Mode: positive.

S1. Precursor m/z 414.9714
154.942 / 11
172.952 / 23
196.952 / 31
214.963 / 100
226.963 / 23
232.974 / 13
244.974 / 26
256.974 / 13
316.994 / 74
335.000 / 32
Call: Likely inorganic or metal-containing ion. It comes off at 20 s.

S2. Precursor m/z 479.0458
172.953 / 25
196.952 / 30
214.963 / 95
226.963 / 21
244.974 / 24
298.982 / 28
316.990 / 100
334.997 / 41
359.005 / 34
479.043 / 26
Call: Likely inorganic or metal-containing ion. It comes off at 20 s.

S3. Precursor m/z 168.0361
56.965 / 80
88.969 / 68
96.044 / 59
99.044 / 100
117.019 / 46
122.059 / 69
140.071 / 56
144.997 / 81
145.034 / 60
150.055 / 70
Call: Small ions: 96.044 C5H6NO+. No confident formula. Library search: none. It comes off at 27 s.

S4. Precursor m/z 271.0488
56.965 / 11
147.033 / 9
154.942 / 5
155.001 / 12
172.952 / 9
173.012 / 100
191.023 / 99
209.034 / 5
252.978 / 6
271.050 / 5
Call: Likely metal adduct ion. It comes off at 28 s.

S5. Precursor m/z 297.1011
61.018 / 5
85.085 / 7
85.916 / 7
122.071 / 100 (C6H8N3+)
136.102 / 7
172.953 / 13
219.030 / 7
297.101 / 64 (C12H17N4O3S+ (precursor))
Call: Ion formula probably C12H17N4O3S+. A better scan would help confirm this. It comes off at 28 s.

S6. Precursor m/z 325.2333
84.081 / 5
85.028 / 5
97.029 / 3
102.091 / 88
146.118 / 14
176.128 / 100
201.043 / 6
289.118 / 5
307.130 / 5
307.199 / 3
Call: Small ions: 146.118 C7H16NO2+, 102.091 C5H12NO+. Formula candidates: C14H33N2O6+ (79% of fragment height). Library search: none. It comes off at 31 s.

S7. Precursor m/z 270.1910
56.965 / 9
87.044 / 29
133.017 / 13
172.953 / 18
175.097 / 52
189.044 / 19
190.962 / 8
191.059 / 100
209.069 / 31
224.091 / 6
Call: Ion formula probably C12H24N5O2+. A better scan would help confirm this. Much of the strong signal is not assigned to this ion. It comes off at 35 s.

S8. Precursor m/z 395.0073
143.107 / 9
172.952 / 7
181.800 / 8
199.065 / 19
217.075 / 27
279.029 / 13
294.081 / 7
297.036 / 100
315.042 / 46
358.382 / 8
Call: Precursor loses HPO3 to 315.042. Small ions: 143.107 C8H15O2+. No confident formula. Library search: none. It comes off at 44 s.

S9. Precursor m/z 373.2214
95.085 / 15 (C7H11+)
109.101 / 65 (C8H13+)
119.086 / 33 (C9H11+)
123.080 / 9 (C8H11O+)
133.101 / 10 (C10H13+)
135.117 / 100 (C10H15+)
137.096 / 10 (C9H13O+)
175.148 / 56 (C13H19+)
193.159 / 53 (C13H21O+)
211.169 / 65 (C13H23O2+)
Call: C19H33O7+; most likely C19H32O7 as [M+H]+. No structure assigned. It comes off at 165 s.
Possible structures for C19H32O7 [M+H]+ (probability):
CC1=CC(=O)CC(C)(C)C1CCC(C)OC1OC(CO)C(O)C(O)C1O: 0.12
something else: 0.88

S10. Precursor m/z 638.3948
73.029 / 6 (C3H5O2+)
73.065 / 6 (C4H9O+)
87.044 / 100 (C4H7O2+)
89.060 / 56 (C4H9O2+)
95.049 / 10 (C6H7O+)
113.060 / 26 (C6H9O2+)
131.070 / 12 (C6H11O3+)
133.086 / 35 (C6H13O3+)
381.796 / 6
516.936 / 6
Call: Ion formula probably C27H60NO15+. It comes off at 170 s.

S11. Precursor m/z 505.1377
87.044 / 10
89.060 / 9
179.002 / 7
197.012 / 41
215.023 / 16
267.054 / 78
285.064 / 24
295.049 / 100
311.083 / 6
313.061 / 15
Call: Small ions: 89.060 C4H9O2+, 87.044 C4H7O2+. Formula candidates: C21H31O10P2+ (90% of fragment height). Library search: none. It comes off at 186 s.

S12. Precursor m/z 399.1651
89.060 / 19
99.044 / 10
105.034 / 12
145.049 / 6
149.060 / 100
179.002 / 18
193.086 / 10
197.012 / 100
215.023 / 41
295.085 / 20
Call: Composition C19H27O9+; not identified further. A better scan would help confirm this. It comes off at 222 s.

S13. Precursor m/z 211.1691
71.049 / 22 (C4H7O+)
81.070 / 19 (C6H9+)
95.049 / 25 (C6H7O+)
105.034 / 51
109.065 / 18 (C7H9O+)
113.060 / 100 (C6H9O2+)
133.101 / 47 (C10H13+)
149.060 / 90
175.148 / 37 (C13H19+)
193.122 / 21
Call: C13H23O2+; most likely C13H22O2 as [M+H]+. No structure assigned. It comes off at 250 s.

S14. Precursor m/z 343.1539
59.050 / 36 (C3H7O+)
69.070 / 11 (C5H9+)
81.070 / 10 (C6H9+)
95.016 / 15
95.085 / 15 (C7H11+)
149.060 / 19 (C9H9O2+)
209.060 / 44 (C14H9O2+)
240.232 / 100
267.102 / 24 (C17H15O3+)
343.151 / 15 (C20H23O5+ (precursor))
Call: Ion formula probably C20H23O5+. It comes off at 273 s.

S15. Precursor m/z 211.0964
81.034 / 8 (C5H5O+)
81.070 / 12 (C6H9+)
83.086 / 8 (C6H11+)
95.049 / 8 (C6H7O+)
95.085 / 16 (C7H11+)
99.044 / 7 (C5H7O2+)
105.034 / 67 (C7H5O+)
109.101 / 9 (C8H13+)
113.096 / 8 (C7H13O+)
149.060 / 100 (C9H9O2+)
Call: Tentatively 2-(2-Hydroxyethoxy)ethyl benzoate, O=C(OCCOCCO)c1ccccc1 (C11H14O4, [M+H]+). Likely class: Benzene and substituted derivatives. It comes off at 274 s.
Possible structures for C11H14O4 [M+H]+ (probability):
2-(2-Hydroxyethoxy)ethyl benzoate, O=C(OCCOCCO)c1ccccc1: 0.53
something else: 0.47

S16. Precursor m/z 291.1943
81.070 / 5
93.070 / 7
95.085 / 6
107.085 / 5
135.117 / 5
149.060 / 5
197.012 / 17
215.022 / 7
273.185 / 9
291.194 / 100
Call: Precursor loses H2O to 273.185. Small ions: 135.117 C10H15+, 107.085 C8H11+, 95.085 C7H11+, 93.070 C7H9+, 81.070 C6H9+. No confident formula. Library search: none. It comes off at 276 s.

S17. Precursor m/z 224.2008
57.070 / 13 (C4H9+)
67.055 / 4 (C5H7+)
69.070 / 13 (C5H9+)
79.054 / 4 (C6H7+)
81.070 / 5 (C6H9+)
83.086 / 4 (C6H11+)
95.049 / 9 (C6H7O+)
151.112 / 6 (C10H15O+)
168.139 / 7 (C10H18NO+)
224.201 / 100 (C14H26NO+ (precursor))
Call: Likely the lipid FA 10:2 amide of isobutylamine (C14H25NO, [M+H]+). It comes off at 307 s.

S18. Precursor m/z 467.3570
57.070 / 13 (C4H9+)
71.086 / 18 (C5H11+)
85.102 / 15 (C6H13+)
89.060 / 100 (C4H9O2+)
107.049 / 6 (C7H7O+)
133.086 / 57 (C6H13O3+)
149.060 / 7 (C9H9O2+)
177.112 / 10 (C8H17O4+)
327.200 / 4 (C14H31O8+)
407.203 / 5
Call: [M+H]+ of C24H50O8; a weak lead is CCCCCCCCCCOCCOCCOCCOCCOCCOCCOCCO or something close to it. It comes off at 317 s.
Possible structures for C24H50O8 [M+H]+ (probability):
CCCCCCCCCCOCCOCCOCCOCCOCCOCCOCCO: 0.54
something else: 0.46

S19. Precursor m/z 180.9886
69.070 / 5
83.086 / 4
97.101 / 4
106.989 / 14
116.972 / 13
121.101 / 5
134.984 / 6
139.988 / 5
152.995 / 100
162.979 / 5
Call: Precursor loses CO to 152.995, CH2O2 + H2O to 116.972, C2H2O3 to 106.989. No confident formula. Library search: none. It comes off at 357 s.

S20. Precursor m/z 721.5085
89.060 / 19 (C4H9O2+)
114.052 / 7
133.086 / 15 (C6H13O3+)
721.504 / 100 (C36H74NaO12+ (precursor))
Call: C36H74NaO12+; most likely C36H74O12 as [M+Na]+. No structure assigned. Another ion of the same compound would help confirm this. It comes off at 362 s.

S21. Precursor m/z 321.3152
57.070 / 23 (C4H9+)
69.070 / 48 (C5H9+)
81.070 / 42 (C6H9+)
83.086 / 44 (C6H11+)
95.086 / 44 (C7H11+)
97.101 / 41 (C7H13+)
109.101 / 36 (C8H13+)
135.117 / 25 (C10H15+)
303.305 / 45 (C22H39+)
321.315 / 100 (C22H41O+ (precursor))
Call: C22H41O+; most likely C22H42O2 as [M+H-H2O]+. No structure assigned. Likely class: Fatty Acyls. It comes off at 403 s.

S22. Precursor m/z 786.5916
59.049 / 7 (C3H7O+)
70.055 / 5
85.112 / 6
89.060 / 27 (C4H9O2+)
133.085 / 14 (C6H13O3+)
235.832 / 7
311.294 / 100 (C20H39O2+)
692.592 / 7
Call: [M+NH4]+ of C40H80O13; a weak lead is CCCCCCCCCCCCCCCCCC(=O)OCCOCCOCCOCCOCCOCCOCCOCCOCCOCCOCCO or something close to it. It comes off at 423 s.
Possible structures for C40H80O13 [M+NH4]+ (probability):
CCCCCCCCCCCCCCCCCC(=O)OCCOCCOCCOCCOCCOCCOCCOCCOCCOCCOCCO: 0.65
something else: 0.35

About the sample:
Sample origin: Homo sapiens
Instrument: Q Exactive
This injection: material: nasal cavity swab; clinical group: Staphylococcus aureus device infection; extract: ethanol-water (1:1); time: day 3; method: C18 reverse phase, positive ESI, Q Exactive; treatment: bacteriophage therapy with antibiotics
Data set: Bacteriophage
Tags: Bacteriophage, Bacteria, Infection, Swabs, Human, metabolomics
